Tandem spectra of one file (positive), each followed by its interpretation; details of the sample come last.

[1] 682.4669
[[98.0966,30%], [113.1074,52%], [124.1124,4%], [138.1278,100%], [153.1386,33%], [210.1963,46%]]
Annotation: Low-mass fragments fit 153.1386 C9H17N2+, 138.1278 C9H16N+, 113.1074 C6H13N2+, 98.0966 C6H12N+. No formula scored well. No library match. Elutes at 1809 s.

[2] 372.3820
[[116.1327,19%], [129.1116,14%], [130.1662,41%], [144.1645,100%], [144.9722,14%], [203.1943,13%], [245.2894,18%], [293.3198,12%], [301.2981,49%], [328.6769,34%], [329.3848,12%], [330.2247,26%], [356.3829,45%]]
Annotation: Tentative composition C23H50NO2+. This scan alone may not settle the call. Elutes at 1818 s.

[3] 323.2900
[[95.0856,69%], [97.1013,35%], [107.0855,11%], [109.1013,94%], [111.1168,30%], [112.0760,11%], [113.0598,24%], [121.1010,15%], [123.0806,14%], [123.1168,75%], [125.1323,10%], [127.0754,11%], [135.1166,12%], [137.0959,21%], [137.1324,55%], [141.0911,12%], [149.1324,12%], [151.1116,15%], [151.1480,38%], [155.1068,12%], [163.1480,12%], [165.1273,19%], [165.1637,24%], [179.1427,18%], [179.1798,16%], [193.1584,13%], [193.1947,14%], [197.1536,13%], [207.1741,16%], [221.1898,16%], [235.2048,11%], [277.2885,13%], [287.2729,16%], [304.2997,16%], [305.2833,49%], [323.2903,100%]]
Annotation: Low-mass fragments fit 123.1168 C9H15+, 121.1010 C9H13+, 112.0760 C6H10NO+, 111.1168 C8H15+, 109.1013 C8H13+, 107.0855 C8H11+, 97.1013 C7H13+, 95.0856 C7H11+. No formula scored well. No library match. Elutes at 1818 s.

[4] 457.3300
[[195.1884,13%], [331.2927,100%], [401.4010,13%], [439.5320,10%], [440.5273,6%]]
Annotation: Tentative composition C29H45O4+. This scan alone may not settle the call. Some main peaks are unassigned, so the spectrum may be mixed. Elutes at 1828 s.

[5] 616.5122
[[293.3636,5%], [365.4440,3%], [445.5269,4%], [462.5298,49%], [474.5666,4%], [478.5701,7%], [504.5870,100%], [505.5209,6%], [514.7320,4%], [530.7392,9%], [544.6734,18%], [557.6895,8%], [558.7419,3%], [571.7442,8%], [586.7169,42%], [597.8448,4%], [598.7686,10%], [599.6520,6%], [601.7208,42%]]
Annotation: Likely inorganic or metal-containing ion. Confidence 0.65. Elutes at 1831 s.

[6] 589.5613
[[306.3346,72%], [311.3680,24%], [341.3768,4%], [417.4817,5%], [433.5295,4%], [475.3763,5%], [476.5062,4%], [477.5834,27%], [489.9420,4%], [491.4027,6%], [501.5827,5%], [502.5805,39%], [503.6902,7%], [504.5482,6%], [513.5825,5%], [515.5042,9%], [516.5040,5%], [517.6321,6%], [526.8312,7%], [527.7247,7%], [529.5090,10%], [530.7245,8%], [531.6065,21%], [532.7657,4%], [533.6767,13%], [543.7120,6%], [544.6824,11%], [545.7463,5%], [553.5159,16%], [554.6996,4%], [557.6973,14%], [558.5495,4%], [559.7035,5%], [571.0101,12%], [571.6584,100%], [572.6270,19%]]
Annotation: Likely inorganic or metal-containing ion. Confidence 0.65. Elutes at 1840 s.

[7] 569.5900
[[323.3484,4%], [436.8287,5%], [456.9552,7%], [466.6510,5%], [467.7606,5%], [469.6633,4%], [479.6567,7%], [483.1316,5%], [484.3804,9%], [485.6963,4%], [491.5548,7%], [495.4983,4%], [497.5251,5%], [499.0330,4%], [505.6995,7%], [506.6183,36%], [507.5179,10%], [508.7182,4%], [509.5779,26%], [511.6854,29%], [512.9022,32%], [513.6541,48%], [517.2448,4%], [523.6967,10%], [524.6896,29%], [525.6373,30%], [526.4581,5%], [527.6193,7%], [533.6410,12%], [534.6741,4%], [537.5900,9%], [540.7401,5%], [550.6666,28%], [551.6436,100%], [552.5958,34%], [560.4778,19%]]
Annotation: Likely inorganic or metal-containing ion. Confidence 0.65. Elutes at 1842 s.

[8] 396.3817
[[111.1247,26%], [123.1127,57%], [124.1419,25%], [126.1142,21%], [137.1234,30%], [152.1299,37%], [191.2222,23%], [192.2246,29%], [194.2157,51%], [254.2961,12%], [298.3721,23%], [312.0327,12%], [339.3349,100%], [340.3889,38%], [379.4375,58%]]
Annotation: Tentative composition C25H50NO2+. This scan alone may not settle the call. Some main peaks are unassigned, so the spectrum may be mixed. Elutes at 1843 s.

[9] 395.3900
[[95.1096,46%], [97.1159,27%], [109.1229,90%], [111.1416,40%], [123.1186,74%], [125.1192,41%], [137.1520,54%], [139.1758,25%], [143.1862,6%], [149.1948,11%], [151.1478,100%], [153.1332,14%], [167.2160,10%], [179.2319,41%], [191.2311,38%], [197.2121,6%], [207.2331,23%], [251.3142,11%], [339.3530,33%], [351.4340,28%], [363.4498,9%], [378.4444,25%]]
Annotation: Ion formula C26H51O2+; adduct and structure open. This scan alone may not settle the call. Some main peaks are unassigned, so the spectrum may be mixed. Elutes at 1844 s.

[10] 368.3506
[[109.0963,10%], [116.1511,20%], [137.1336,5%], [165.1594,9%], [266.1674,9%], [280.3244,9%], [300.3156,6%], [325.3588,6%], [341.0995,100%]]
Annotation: Tentative composition C23H46NO2+. This scan alone may not settle the call. Some main peaks are unassigned, so the spectrum may be mixed. Elutes at 1845 s.

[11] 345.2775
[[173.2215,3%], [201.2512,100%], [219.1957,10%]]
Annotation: Tentative composition C23H37O2+. This scan alone may not settle the call. Some main peaks are unassigned, so the spectrum may be mixed. Elutes at 1847 s.

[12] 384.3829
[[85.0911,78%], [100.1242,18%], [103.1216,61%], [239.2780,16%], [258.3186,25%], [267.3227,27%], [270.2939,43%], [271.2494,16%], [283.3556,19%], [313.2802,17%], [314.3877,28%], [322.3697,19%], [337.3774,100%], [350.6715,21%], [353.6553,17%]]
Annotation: Ion formula C24H50NO2+; adduct and structure open. Some main peaks are unassigned, so the spectrum may be mixed. Elutes at 1850 s.

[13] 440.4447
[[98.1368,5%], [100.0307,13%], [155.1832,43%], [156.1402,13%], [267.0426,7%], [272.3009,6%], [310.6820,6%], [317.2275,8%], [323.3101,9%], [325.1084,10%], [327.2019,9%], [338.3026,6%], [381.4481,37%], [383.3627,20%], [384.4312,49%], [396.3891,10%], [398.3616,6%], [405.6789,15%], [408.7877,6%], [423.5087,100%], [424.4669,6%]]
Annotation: Tentative composition C28H58NO2+. This scan alone may not settle the call. Some main peaks are unassigned, so the spectrum may be mixed. Elutes at 1854 s.

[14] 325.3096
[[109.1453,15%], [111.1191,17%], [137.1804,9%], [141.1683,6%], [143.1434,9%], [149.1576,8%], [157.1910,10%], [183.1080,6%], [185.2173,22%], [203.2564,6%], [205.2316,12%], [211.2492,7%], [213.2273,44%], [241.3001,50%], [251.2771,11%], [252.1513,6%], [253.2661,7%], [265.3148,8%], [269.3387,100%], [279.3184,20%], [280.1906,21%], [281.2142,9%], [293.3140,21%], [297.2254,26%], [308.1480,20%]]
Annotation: Ion formula C21H41O2+; adduct and structure open. This scan alone may not settle the call. Some main peaks are unassigned, so the spectrum may be mixed. Elutes at 1858 s.

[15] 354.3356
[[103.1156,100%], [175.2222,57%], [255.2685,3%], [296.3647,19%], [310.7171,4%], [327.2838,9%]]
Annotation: Tentative composition C22H44NO2+. Some main peaks are unassigned, so the spectrum may be mixed. Elutes at 1862 s.

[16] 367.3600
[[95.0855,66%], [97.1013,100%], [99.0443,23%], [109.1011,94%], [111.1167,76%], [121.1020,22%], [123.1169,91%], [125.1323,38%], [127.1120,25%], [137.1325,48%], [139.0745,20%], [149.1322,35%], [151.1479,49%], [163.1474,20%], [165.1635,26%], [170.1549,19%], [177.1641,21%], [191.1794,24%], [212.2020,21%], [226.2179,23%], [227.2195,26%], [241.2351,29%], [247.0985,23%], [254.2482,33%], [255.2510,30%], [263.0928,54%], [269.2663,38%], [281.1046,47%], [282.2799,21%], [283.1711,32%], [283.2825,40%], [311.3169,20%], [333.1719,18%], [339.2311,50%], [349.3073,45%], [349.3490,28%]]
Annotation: Precursor loses H2O to 349.3490. Low-mass fragments fit 151.1479 C11H19+, 137.1325 C10H17+, 125.1323 C9H17+, 123.1169 C9H15+, 111.1167 C8H15+, 109.1011 C8H13+, 97.1013 C7H13+, 95.0855 C7H11+. No formula scored well. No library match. Elutes at 1868 s.

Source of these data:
Organism: Homo sapiens
MS platform: LTQ Orbitrap Velos
Treatment: icMERS-CoV infection
Method: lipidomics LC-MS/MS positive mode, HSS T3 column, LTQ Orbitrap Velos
Material: primary human airway epithelial cells
Time: 12 h
Dataset: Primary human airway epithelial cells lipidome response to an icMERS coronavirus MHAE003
